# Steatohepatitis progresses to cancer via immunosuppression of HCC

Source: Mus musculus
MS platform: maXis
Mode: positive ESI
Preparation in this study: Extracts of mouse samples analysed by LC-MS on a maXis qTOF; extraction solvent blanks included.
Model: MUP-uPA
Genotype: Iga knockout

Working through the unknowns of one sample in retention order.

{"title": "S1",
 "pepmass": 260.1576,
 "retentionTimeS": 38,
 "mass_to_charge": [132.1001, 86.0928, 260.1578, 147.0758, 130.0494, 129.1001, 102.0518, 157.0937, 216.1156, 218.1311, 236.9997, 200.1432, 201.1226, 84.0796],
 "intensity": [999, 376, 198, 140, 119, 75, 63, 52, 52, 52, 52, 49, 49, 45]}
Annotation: Formula: undetermined. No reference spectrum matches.

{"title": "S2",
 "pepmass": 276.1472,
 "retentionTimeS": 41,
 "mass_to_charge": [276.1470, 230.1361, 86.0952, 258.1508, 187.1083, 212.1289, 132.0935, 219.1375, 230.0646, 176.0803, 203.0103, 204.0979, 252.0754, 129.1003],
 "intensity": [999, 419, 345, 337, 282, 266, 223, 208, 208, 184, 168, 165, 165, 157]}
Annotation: Fragments with one fitting formula: 86.0952 C5H12N+. Often a marker: 86.0952 (leucine or isoleucine immonium); isomers are possible. Formula: undetermined. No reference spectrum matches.

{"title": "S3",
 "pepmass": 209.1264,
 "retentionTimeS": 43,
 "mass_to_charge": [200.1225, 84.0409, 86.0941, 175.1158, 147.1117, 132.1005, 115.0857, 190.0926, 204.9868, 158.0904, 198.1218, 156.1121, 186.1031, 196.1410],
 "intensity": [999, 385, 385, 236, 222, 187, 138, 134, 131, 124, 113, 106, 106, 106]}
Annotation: Fragments with one fitting formula: 147.1117 C6H15N2O2+, 115.0857 C5H11N2O+. Formula: undetermined. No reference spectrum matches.

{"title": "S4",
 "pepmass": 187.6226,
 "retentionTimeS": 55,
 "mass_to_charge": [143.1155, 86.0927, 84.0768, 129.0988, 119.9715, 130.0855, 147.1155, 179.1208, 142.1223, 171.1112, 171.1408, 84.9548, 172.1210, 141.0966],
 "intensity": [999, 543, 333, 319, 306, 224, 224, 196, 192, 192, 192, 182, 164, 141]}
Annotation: Formula: undetermined. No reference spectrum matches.

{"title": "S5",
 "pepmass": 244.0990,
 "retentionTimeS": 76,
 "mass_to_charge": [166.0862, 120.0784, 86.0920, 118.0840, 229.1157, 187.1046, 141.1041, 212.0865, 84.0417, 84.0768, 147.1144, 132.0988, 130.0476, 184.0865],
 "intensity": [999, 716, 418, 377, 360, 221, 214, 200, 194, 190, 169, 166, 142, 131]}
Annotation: Formula: undetermined. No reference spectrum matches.

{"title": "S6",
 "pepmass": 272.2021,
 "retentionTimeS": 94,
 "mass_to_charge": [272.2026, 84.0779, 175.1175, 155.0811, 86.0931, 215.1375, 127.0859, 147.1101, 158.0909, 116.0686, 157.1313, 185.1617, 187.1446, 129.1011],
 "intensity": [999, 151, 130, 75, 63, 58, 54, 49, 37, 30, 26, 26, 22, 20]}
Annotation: Formula: undetermined. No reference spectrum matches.

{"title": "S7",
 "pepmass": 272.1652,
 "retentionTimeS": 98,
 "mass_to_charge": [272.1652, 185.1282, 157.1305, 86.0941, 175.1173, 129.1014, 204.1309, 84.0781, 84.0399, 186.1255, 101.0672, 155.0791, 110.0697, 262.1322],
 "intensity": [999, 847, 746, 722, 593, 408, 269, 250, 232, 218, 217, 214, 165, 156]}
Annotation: Formula: undetermined. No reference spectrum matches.

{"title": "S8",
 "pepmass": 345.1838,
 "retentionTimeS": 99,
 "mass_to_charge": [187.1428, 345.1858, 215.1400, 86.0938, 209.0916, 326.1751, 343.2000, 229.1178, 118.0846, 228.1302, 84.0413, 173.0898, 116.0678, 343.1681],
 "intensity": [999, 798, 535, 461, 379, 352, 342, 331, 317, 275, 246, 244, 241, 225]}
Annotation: Formula: undetermined. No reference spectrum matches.

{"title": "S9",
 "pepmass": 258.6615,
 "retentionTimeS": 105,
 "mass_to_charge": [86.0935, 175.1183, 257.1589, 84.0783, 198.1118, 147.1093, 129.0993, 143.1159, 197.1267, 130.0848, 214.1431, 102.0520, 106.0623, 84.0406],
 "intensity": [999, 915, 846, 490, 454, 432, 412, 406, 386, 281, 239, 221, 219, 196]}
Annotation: Formula: undetermined. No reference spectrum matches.

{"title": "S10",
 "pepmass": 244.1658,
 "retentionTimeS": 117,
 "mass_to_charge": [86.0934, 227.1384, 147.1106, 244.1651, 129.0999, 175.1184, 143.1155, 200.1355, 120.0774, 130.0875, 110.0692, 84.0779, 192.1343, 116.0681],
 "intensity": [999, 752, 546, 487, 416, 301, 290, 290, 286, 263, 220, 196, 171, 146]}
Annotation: C11H22N3O3+; most likely C11H21N3O3 as [M+H]+. No structure assigned.

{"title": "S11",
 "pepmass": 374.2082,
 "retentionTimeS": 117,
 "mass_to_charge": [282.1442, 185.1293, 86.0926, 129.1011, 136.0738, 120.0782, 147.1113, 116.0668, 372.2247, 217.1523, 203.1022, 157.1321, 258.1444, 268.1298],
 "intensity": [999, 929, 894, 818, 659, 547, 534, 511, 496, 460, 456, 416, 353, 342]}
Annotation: Fragments with one fitting formula: 147.1113 C6H15N2O2+. Formula: undetermined. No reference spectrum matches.

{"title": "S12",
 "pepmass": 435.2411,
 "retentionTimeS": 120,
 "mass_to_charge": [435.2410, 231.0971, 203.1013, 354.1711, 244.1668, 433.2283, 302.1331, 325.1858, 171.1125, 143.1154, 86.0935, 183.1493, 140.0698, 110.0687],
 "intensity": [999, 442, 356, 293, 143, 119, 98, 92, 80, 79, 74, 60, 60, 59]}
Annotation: Fragments with one fitting formula: 140.0698 C7H10NO2+. Formula: undetermined. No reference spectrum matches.

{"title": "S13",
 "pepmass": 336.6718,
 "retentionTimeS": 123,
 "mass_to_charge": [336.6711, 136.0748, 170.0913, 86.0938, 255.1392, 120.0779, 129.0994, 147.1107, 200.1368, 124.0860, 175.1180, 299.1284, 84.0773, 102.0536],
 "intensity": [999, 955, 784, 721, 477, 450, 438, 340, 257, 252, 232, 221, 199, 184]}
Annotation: Fragments with one fitting formula: 124.0860 C6H10N3+, 102.0536 C4H8NO2+. Formula: undetermined. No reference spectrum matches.

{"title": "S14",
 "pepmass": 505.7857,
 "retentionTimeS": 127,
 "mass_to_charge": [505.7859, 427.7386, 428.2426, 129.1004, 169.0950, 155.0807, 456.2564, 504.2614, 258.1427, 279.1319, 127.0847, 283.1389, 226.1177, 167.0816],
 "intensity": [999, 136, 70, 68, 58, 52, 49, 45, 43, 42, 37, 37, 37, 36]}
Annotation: Neutral losses: C6H6 to 427.7386. Fragments with one fitting formula: 155.0807 C7H11N2O2+. Formula: undetermined. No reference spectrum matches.

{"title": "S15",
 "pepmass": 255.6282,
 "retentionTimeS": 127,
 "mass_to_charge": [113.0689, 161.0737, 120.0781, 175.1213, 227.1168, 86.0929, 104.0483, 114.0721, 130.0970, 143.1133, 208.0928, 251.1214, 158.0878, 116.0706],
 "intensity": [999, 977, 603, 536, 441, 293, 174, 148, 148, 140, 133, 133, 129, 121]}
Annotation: Formula: undetermined. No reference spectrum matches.
